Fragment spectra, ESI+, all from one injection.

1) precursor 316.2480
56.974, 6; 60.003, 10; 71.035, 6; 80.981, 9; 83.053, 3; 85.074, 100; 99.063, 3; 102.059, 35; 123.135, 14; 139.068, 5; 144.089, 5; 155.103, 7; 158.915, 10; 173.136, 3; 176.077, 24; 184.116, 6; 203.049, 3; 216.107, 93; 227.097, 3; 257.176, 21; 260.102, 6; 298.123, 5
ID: Tentative composition C17H34NO4+. RT = 11.3 min

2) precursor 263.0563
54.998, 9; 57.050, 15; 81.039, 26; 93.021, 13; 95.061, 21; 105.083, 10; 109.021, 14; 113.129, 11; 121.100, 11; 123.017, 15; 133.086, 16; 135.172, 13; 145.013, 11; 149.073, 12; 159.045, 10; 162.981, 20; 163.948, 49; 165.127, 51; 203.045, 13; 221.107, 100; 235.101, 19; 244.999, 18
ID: Formula: undetermined. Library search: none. RT = 11.3 min

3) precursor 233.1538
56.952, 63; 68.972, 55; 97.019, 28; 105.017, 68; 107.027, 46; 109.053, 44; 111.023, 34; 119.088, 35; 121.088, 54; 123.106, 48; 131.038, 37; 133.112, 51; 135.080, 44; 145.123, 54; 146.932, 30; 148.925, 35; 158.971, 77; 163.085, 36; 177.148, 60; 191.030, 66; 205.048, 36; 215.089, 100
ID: Formula: undetermined. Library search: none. RT = 11.3 min

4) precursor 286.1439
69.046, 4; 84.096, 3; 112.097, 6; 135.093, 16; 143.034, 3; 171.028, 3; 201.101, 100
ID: Tentative composition C17H20NO3+. This scan alone may not settle the call. Much of the strong signal is not assigned to this ion. RT = 11.3 min

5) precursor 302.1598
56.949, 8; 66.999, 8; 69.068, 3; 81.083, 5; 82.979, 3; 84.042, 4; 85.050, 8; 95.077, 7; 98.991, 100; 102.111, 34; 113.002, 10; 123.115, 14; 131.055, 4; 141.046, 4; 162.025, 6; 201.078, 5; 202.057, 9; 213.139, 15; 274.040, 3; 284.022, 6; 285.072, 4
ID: The ion is C14H24NO6+. This scan alone may not settle the call. Much of the strong signal is not assigned to this ion. RT = 11.4 min

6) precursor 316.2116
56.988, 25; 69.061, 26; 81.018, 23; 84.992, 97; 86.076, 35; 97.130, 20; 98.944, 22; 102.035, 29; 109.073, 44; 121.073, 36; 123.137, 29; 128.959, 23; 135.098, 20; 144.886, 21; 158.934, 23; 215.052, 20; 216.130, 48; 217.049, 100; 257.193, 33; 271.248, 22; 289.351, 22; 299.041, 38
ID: The ion is C16H30NO5+. This scan alone may not settle the call. Much of the strong signal is not assigned to this ion. RT = 11.3 min

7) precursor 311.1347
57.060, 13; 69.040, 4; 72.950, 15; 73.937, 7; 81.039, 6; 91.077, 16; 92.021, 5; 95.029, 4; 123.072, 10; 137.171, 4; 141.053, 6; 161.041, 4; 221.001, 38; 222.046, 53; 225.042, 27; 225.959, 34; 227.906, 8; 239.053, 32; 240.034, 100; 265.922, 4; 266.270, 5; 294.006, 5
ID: Reads as siloxane background ion. This scan alone may not settle the call. Estimated probability 0.93. RT = 11.3 min

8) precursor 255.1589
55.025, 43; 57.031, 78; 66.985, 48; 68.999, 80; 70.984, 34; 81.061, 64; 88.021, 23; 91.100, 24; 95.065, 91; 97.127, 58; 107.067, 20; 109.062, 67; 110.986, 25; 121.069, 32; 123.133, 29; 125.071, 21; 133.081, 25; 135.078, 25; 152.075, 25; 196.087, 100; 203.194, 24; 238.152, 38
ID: Tentative composition C14H23O4+. This scan alone may not settle the call. Much of the strong signal is not assigned to this ion. RT = 11.3 min

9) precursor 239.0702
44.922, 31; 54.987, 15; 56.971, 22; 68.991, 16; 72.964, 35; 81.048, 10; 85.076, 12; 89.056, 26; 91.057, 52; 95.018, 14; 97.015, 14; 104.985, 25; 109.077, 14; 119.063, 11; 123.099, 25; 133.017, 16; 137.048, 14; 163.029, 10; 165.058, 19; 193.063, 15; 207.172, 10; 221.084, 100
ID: Precursor loses CH2O2 to 193.063. Formula: undetermined. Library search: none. RT = 11.3 min

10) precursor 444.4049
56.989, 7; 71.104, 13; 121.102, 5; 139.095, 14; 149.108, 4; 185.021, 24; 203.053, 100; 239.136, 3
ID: The ion is C26H54NO4+. This scan alone may not settle the call. Much of the strong signal is not assigned to this ion. RT = 11.4 min

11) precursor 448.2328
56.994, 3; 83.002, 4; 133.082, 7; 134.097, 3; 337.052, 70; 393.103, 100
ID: The ion is C24H34NO7+. This scan alone may not settle the call. Much of the strong signal is not assigned to this ion. RT = 11.3 min

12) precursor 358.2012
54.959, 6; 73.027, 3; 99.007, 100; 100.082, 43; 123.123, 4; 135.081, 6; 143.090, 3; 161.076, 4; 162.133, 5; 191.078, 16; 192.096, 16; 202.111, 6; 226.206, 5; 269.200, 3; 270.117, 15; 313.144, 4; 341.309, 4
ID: Tentative composition C21H28NO4+. Estimated probability 0.85. RT = 11.4 min.
Annotated peaks: 135.081 C9H11O+ | 99.007 C4H3O3+

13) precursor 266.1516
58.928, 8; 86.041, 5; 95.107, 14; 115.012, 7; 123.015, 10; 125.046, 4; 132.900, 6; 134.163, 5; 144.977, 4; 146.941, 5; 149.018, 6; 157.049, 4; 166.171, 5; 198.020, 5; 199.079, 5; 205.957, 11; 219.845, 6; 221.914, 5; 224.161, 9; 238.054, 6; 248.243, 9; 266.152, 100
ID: Tentative composition C13H25KNO2+. Another ion of the same compound would help confirm this. RT = 11.4 min

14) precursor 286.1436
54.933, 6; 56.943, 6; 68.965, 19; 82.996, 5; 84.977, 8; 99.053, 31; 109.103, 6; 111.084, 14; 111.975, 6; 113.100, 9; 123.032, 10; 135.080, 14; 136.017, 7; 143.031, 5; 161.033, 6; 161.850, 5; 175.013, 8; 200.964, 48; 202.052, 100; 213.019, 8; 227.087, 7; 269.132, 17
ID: Tentative composition C17H20NO3+. Much of the strong signal is not assigned to this ion. RT = 11.3 min

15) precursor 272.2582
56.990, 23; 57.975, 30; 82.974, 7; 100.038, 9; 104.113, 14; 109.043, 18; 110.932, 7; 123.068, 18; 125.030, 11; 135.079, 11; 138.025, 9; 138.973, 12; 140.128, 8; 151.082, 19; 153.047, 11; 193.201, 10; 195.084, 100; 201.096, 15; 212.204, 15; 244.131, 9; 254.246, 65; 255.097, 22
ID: Tentative composition C16H34NO2+. Much of the strong signal is not assigned to this ion. RT = 11.3 min

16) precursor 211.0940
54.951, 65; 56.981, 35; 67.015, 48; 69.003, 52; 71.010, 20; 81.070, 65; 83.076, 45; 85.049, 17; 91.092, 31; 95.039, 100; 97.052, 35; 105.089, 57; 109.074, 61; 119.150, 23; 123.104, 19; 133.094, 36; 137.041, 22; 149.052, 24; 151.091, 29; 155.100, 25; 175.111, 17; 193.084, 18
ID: Tentative composition C9H16NaO4+. Much of the strong signal is not assigned to this ion. RT = 11.3 min

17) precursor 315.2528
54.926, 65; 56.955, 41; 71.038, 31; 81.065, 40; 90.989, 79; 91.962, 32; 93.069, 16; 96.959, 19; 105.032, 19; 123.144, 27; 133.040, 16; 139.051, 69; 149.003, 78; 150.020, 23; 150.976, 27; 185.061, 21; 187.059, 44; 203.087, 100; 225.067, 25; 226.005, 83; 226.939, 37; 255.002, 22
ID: Tentative composition C18H35O4+. This scan alone may not settle the call. Much of the strong signal is not assigned to this ion. RT = 11.3 min

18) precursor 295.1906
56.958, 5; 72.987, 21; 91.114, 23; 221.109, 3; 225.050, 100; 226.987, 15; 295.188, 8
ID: Reads as siloxane background ion. This scan alone may not settle the call. Estimated probability 0.93. RT = 11.3 min

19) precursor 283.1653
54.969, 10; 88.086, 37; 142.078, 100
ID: Tentative composition C14H23N2O4+. This scan alone may not settle the call. Estimated probability 0.73. RT = 11.4 min.
Ranked candidates for C7H11NO2 [2M+H]+: 1-morpholin-4-ylprop-2-en-1-one, C=CC(=O)N1CCOCC1: 24% | not listed: 76%
Annotated peaks: 142.078 C11H10+•

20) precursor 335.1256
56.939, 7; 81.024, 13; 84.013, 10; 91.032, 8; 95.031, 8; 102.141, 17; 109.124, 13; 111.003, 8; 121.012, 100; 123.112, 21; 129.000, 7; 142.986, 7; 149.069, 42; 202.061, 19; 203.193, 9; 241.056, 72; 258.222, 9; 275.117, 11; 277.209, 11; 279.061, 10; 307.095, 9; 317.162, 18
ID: Precursor loses C4H8 to 279.061. Formula: undetermined. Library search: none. RT = 11.3 min

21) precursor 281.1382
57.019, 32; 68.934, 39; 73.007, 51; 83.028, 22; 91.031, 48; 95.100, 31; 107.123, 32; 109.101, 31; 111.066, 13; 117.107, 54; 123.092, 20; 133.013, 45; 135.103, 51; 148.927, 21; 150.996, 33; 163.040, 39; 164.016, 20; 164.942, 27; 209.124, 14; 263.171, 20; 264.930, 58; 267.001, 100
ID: Formula: undetermined. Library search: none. RT = 11.3 min

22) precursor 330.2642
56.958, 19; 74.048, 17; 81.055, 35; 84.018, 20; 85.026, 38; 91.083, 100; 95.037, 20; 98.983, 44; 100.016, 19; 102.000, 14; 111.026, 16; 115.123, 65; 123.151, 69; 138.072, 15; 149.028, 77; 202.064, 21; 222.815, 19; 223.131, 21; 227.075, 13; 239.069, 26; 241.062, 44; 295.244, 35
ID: Tentative composition C18H36NO4+. Much of the strong signal is not assigned to this ion. RT = 11.3 min

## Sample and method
Species: Homo sapiens
Acquired on: Orbitrap Eclipse
Method: MS/MS in quadrupole linear ion trap
Material: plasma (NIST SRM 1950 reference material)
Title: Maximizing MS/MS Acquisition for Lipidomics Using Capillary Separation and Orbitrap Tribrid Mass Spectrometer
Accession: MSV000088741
